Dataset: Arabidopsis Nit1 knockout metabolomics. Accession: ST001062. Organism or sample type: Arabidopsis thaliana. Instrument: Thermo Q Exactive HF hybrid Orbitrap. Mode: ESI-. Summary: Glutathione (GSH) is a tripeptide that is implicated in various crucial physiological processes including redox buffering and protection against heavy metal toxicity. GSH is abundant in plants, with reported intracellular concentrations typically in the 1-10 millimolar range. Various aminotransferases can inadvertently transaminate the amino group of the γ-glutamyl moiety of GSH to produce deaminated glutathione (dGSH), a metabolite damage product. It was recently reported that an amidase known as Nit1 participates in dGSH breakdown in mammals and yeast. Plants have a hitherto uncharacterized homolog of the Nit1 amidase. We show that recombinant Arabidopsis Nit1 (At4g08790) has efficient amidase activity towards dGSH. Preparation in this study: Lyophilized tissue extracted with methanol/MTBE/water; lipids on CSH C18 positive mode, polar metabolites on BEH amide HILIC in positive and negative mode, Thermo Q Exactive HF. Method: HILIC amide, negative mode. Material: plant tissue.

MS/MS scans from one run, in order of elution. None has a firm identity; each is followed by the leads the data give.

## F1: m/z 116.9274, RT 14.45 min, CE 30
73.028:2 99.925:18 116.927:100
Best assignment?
Likely inorganic or metal-containing ion. A better scan would help confirm this. (p = 0.78)

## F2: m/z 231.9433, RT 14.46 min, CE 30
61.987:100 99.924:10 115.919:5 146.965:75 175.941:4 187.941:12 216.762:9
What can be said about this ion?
Likely inorganic or metal-containing ion. (p = 0.80)

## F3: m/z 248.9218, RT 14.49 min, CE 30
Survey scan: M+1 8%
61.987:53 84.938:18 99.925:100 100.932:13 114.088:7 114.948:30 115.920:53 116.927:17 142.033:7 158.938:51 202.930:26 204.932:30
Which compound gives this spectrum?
Likely inorganic or metal-containing ion. (p = 0.80)

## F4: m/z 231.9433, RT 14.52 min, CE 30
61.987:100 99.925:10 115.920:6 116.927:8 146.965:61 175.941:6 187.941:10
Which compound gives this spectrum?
Likely inorganic or metal-containing ion. (p = 0.80)

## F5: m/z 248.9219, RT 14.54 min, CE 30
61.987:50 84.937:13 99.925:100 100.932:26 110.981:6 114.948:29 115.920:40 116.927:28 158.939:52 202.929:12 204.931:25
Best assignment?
Likely inorganic or metal-containing ion. (p = 0.80)

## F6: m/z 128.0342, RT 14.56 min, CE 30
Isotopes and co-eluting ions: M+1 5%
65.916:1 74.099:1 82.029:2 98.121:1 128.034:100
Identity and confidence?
Precursor loses CH2O2 to 82.029. Tentative composition C5H6NO3-. A better scan would help confirm this.

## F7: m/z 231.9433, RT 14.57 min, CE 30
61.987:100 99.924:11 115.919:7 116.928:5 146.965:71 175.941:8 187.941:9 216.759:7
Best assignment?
Likely inorganic or metal-containing ion. (p = 0.80)

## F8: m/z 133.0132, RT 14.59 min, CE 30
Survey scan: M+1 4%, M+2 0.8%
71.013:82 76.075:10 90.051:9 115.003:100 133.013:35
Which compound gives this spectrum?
Precursor loses H2O to 115.003. Ion formula C4H5O5-; adduct and structure open. A better scan would help confirm this. (p = 0.96)
